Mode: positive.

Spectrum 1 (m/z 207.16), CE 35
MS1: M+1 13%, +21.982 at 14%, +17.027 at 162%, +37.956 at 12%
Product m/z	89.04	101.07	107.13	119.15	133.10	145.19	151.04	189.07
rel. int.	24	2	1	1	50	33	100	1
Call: Best ion formula, uncertain: C10H23O4+. A better scan would help confirm this. RT 25.1 min.

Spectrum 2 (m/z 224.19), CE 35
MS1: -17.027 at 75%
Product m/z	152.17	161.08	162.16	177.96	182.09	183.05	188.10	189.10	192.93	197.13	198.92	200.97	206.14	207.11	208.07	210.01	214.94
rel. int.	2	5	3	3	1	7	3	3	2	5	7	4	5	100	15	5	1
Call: Likely siloxane background ion. A better scan would help confirm this. RT 25.3 min.

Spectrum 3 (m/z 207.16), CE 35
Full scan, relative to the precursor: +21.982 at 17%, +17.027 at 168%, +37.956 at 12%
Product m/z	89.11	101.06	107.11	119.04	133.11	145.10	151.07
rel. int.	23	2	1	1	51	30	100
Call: Best ion formula, uncertain: C10H23O4+. A better scan would help confirm this. RT 25.1 min.

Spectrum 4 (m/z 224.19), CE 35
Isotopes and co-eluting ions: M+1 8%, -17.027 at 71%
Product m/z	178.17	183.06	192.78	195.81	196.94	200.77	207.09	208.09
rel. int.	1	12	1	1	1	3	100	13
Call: Best ion formula, uncertain: C10H26NO4+. Another ion of the same compound would help confirm this. RT 25.2 min.

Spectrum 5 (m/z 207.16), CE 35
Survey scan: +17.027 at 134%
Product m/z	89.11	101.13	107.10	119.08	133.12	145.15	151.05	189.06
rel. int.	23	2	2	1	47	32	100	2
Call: Best ion formula, uncertain: C10H23O4+. A better scan would help confirm this. RT 25.3 min.

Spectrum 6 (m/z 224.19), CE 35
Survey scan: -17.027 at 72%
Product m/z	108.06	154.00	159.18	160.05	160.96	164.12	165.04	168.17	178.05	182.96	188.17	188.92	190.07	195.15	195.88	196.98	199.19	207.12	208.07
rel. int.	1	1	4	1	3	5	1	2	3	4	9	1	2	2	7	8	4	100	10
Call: Likely siloxane background ion. A better scan would help confirm this. RT 25.4 min.

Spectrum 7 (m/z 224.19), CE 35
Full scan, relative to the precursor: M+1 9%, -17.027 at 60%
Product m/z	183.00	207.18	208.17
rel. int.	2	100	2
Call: Best ion formula, uncertain: C10H26NO4+. Another ion of the same compound would help confirm this. RT 25.1 min.

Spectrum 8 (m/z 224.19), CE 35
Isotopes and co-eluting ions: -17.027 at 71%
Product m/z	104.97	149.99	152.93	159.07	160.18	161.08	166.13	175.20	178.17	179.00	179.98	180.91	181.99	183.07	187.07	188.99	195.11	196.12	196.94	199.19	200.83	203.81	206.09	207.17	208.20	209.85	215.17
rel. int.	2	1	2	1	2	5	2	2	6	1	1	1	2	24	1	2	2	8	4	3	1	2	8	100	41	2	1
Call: Likely siloxane background ion. A better scan would help confirm this. RT 25.4 min.

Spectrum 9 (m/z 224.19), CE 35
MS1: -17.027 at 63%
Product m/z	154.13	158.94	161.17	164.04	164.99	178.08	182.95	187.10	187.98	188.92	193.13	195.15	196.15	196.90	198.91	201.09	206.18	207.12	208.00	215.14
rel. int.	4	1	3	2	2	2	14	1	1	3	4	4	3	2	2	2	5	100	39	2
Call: Likely siloxane background ion. A better scan would help confirm this. RT 25.4 min.

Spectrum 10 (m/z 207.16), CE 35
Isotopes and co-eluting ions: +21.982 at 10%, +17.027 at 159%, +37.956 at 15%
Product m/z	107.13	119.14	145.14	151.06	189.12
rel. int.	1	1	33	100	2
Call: Best ion formula, uncertain: C10H23O4+. A better scan would help confirm this. RT 25.1 min.

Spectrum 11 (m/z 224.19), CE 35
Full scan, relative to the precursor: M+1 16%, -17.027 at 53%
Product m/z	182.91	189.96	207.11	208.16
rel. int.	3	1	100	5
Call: Best ion formula, uncertain: C10H26NO4+. Another ion of the same compound would help confirm this. RT 25.2 min.

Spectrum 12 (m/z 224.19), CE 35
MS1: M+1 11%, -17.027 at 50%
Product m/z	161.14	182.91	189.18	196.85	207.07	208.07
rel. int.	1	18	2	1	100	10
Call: Best ion formula, uncertain: C10H26NO4+. Another ion of the same compound would help confirm this. RT 25.2 min.

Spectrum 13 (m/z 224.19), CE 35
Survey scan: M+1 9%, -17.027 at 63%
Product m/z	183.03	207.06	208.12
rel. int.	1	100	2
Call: Best ion formula, uncertain: C10H26NO4+. Another ion of the same compound would help confirm this. RT 25.0 min.

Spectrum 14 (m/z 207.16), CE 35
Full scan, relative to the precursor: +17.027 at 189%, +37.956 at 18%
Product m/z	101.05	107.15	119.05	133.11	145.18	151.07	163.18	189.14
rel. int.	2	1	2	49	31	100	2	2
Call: Best ion formula, uncertain: C10H23O4+. A better scan would help confirm this. RT 25.2 min.

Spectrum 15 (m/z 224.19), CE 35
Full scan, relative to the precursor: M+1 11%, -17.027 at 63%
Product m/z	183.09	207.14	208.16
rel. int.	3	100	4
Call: Best ion formula, uncertain: C10H26NO4+. Another ion of the same compound would help confirm this. RT 25.1 min.

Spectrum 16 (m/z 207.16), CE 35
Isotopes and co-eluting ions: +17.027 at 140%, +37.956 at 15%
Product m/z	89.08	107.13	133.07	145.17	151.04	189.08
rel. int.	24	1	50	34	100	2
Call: Best ion formula, uncertain: C10H23O4+. A better scan would help confirm this. RT 25.2 min.

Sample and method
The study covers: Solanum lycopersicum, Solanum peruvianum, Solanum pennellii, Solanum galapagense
Instrument: LTQ-FT (Thermo Fisher Scientific)
This injection: tissue: fruit; cultivar: Furikoma; organism: Solanum lycopersicum
Title: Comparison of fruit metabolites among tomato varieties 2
